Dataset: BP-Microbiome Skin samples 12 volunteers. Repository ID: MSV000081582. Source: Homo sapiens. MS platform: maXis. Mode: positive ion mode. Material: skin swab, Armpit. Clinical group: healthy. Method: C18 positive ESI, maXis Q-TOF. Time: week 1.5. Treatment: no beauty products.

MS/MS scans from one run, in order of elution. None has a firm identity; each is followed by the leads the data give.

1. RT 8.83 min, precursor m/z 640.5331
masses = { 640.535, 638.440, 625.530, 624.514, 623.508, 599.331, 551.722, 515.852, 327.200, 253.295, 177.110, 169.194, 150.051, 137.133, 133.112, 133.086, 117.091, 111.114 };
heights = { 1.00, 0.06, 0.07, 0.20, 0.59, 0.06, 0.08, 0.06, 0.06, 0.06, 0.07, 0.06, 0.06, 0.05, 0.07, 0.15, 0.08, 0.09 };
annotation = ["C34H74NO9+ (precursor)", "", "", "", "C34H71O9+ (NH3 lost)", "", "", "", "C14H31O8+", "", "", "C12H25+", "", "C10H17+", "", "", "C6H13O2+", ""]
Result: Ion formula probably C34H74NO9+. This scan alone may not settle the call.
Ranked candidates for C34H70O9 [M+NH4]+: CCCCCCCCCCCCCCCCCCOCCOCCOCCOCCOCCOCCOCCOCCO 0.32; something else 0.68

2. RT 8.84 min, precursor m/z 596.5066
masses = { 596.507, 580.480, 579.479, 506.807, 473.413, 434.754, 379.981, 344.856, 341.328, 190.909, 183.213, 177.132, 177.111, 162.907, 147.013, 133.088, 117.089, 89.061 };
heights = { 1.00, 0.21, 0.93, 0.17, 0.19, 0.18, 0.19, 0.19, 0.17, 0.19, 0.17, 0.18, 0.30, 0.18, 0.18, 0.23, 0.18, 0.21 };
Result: The ion is C32H70NO8+. This scan alone may not settle the call. Much of the strong signal is not assigned to this ion.

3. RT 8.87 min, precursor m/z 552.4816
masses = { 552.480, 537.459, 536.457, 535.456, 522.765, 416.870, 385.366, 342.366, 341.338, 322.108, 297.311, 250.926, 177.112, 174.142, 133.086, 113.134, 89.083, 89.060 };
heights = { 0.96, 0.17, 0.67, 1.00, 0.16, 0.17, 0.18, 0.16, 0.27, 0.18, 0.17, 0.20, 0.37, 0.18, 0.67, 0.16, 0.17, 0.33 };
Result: Ion formula probably C30H66NO7+. This scan alone may not settle the call.

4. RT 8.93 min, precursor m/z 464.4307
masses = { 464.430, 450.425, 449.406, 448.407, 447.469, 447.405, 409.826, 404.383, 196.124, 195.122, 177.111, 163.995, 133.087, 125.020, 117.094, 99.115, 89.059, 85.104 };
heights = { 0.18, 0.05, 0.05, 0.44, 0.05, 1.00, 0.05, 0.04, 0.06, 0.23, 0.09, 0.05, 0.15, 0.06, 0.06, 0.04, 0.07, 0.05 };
annotation = ["C26H58NO5+ (precursor)", "", "", "", "", "C26H55O5+ (NH3 lost)", "", "", "", "C8H19O5+", "", "", "", "", "", "", "", ""]
Result: Ion C26H58NO5+, likely [M+NH4]+ of C26H54O5; structure open. This scan alone may not settle the call.
Ranked candidates for C26H54O5 [M+NH4]+: 2-[2-[2-(2-octadecoxyethoxy)ethoxy]ethoxy]ethanol, CCCCCCCCCCCCCCCCCCOCCOCCOCCOCCO 0.24; something else 0.76

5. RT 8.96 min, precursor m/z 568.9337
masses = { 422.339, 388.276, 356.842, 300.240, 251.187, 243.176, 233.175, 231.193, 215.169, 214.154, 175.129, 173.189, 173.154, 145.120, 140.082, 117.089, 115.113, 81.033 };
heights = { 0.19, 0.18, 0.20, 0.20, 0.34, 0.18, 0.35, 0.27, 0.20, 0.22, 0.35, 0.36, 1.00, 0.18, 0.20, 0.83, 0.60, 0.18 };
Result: Fragments with one fitting formula: 173.189 C11H25O+, 115.113 C7H15O+. Formula: undetermined. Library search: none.

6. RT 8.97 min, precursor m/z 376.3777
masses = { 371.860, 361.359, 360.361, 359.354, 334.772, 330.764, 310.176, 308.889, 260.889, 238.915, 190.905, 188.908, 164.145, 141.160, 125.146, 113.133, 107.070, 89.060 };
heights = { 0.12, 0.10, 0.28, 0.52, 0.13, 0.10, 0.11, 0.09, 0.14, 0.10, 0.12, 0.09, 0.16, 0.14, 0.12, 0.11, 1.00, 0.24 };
annotation = ["", "", "", "C22H47O3+ (NH3 lost)", "", "", "", "", "", "", "", "", "", "", "", "C8H17+", "C4H11O3+", ""]
Result: Ion formula probably C22H50NO3+.
Ranked candidates for C22H46O3 [M+NH4]+: 2-(2-octadecoxyethoxy)ethanol, CCCCCCCCCCCCCCCCCCOCCOCCO 0.38; something else 0.62

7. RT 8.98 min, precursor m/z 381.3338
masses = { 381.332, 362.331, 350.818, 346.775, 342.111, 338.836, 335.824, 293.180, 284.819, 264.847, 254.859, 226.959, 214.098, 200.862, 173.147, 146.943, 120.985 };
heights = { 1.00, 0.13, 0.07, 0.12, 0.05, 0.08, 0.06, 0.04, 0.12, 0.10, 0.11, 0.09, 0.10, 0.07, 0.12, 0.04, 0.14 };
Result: The ion is C22H46NaO3+. This ion alone may not settle the call.

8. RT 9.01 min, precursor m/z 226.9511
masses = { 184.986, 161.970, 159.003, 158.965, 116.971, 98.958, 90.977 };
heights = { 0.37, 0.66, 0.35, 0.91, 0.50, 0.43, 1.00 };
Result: Likely inorganic or metal-containing ion. This scan alone may not settle the call.

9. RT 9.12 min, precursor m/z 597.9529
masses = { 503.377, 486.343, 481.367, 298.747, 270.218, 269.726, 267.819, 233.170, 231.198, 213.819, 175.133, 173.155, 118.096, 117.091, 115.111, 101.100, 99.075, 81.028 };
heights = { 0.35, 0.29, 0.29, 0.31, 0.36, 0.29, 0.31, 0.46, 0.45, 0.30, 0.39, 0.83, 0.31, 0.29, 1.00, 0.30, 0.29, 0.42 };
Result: Fragments with one fitting formula: 173.155 C10H21O2+, 118.096 C4H12N3O+. Formula: undetermined. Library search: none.

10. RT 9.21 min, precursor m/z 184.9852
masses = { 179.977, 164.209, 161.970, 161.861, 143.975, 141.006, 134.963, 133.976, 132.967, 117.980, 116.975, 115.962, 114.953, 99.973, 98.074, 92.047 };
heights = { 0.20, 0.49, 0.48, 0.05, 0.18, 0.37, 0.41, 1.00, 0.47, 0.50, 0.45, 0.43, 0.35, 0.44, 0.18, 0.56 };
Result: Likely inorganic or metal-containing ion. This scan alone may not settle the call.

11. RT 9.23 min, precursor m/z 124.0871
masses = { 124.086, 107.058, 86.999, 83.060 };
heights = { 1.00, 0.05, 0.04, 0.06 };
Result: The ion is C6H10N3+.

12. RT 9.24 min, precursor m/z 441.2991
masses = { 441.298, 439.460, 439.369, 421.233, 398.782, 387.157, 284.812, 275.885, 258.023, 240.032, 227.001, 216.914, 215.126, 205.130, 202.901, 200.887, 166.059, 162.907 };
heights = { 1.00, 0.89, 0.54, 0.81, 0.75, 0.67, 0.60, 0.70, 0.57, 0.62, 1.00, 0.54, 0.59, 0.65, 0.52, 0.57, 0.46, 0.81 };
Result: Ion formula probably C26H42NaO4+. This ion alone may not settle the call. Much of the strong signal is not assigned to this ion.

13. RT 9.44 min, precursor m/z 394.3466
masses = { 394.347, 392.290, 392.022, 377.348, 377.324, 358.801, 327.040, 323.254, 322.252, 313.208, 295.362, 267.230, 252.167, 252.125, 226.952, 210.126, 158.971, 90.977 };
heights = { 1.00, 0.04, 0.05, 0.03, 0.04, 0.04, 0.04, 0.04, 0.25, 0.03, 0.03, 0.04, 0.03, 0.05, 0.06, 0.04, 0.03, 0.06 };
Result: The ion is C28H44N+. This scan alone may not settle the call.

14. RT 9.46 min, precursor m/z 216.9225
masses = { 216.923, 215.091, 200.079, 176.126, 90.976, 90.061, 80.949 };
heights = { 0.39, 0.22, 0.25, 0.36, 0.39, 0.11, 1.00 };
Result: Likely inorganic or metal-containing ion. This scan alone may not settle the call.

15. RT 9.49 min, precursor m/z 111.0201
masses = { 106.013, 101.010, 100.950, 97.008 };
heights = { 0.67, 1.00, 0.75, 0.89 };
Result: Ion formula probably C2H8O3P+. This scan alone may not settle the call. Much of the strong signal is not assigned to this ion.
